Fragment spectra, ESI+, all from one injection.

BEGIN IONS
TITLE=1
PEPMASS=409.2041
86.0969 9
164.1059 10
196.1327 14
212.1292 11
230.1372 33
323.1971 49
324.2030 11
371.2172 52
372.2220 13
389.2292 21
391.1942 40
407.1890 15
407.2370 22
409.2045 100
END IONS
Mass differences fit H2O to 391.1942. Fragments with one fitting formula: 86.0969 C5H12N+. Possible markers: 86.0969 (leucine or isoleucine immonium). Formula: undetermined. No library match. Eluted at 2.4 min.

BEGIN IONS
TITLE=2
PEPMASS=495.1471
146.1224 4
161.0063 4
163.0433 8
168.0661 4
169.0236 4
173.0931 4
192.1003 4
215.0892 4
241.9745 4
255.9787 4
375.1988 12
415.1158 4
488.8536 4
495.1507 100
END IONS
Fragments with one fitting formula: 169.0236 C6H5N2O4+. Formula: undetermined. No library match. Eluted at 2.3 min.

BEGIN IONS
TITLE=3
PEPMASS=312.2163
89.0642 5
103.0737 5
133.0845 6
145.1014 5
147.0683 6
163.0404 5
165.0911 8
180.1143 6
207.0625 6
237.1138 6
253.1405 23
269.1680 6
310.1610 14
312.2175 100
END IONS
Best ion formula, uncertain: C17H30NO4+. A better scan would help confirm this. Eluted at 2.3 min.

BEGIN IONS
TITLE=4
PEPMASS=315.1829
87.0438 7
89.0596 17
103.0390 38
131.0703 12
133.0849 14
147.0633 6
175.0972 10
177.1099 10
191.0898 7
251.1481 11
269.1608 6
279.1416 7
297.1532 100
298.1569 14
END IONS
Probably not a sample metabolite as such: magnesium adduct ion, MgC15H31O3S+. Estimated probability 0.50. Eluted at 2.2 min.

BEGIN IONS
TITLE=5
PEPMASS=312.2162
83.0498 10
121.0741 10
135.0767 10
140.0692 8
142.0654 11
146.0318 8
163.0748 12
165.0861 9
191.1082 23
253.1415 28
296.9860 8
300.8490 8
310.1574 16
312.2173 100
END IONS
Best ion formula, uncertain: C17H30NO4+. Eluted at 2.3 min.

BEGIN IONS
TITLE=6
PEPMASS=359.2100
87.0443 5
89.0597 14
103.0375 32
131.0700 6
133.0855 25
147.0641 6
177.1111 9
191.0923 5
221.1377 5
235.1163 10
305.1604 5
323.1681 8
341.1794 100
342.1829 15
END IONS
Probably not a sample metabolite as such: magnesium adduct ion, MgC17H35O4S+. Estimated probability 0.81. Eluted at 2.4 min.

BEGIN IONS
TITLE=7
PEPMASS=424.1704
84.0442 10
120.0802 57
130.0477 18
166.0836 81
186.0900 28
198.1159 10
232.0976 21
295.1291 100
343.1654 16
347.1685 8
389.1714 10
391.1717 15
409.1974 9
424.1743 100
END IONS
Mass differences fit C5H7NO3 to 295.1291. Fragments with one fitting formula: 120.0802 C8H10N+, 84.0442 C4H6NO+. Possible markers: 120.0802 (phenylalanine immonium). Formula: undetermined. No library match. Eluted at 2.3 min.

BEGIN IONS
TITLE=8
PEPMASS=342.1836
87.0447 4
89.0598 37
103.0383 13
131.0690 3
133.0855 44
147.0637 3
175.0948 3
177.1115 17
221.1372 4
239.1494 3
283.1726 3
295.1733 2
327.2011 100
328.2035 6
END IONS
Probably not a sample metabolite as such: magnesium adduct ion, MgC18H28N3S+. Estimated probability 0.64. Eluted at 2.4 min.

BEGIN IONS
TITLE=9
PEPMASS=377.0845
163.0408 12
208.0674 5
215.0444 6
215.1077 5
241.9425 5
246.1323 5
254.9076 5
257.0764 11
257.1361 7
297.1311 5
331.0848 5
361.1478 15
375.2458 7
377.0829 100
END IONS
Best ion formula, uncertain: C16H18NaO9+. A better scan would help confirm this. Eluted at 2.3 min.

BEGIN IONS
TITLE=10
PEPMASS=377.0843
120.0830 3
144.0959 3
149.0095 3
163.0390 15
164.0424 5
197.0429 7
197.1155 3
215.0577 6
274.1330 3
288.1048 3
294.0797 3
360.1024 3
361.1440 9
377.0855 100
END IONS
Formula: undetermined. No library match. Eluted at 2.3 min.

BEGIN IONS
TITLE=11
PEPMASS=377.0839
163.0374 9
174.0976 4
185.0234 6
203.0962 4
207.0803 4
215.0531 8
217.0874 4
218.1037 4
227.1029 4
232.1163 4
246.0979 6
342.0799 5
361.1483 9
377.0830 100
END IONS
Ion C16H18NaO9+, likely [M+Na]+ of C16H18O9; structure open. Eluted at 2.2 min.

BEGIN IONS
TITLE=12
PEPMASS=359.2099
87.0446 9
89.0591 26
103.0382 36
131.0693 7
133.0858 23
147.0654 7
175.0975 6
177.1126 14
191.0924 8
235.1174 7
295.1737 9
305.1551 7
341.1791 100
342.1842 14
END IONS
Probably not a sample metabolite as such: magnesium adduct ion, MgC17H35O4S+. Estimated probability 0.81. Eluted at 2.4 min.

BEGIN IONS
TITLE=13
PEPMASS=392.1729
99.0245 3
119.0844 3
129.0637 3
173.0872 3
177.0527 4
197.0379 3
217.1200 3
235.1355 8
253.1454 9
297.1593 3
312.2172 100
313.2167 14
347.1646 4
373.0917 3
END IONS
Mass differences fit SO3 to 312.2172. Ranked ion formulas (unconfirmed): C17H30NO7S+, score 0.13. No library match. Eluted at 2.3 min.

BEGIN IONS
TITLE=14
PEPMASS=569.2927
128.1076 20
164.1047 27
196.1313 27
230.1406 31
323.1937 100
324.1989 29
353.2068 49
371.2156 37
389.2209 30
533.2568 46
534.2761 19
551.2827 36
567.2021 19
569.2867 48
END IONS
Mass differences fit H2O to 551.2827. Formula: undetermined. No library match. Eluted at 2.3 min.

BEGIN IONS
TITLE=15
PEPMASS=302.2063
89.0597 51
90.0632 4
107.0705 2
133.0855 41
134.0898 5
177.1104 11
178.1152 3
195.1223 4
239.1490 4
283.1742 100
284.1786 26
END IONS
Probably not a sample metabolite as such: magnesium adduct ion, MgC16H31O2Na+. Estimated probability 0.53. Eluted at 2.2 min.

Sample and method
Source: Homo sapiens
Mass spectrometer: maXis impact HD
Study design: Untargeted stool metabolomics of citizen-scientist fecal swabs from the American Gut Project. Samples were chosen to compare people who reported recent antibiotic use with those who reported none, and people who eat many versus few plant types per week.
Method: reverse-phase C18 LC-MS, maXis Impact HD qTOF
Extract: 90% ethanol-water
Material: stool (fecal swab)
Study: American Gut Phase 1 - Metabolomics
Keywords: human, stool, fecal, metabolome
Repository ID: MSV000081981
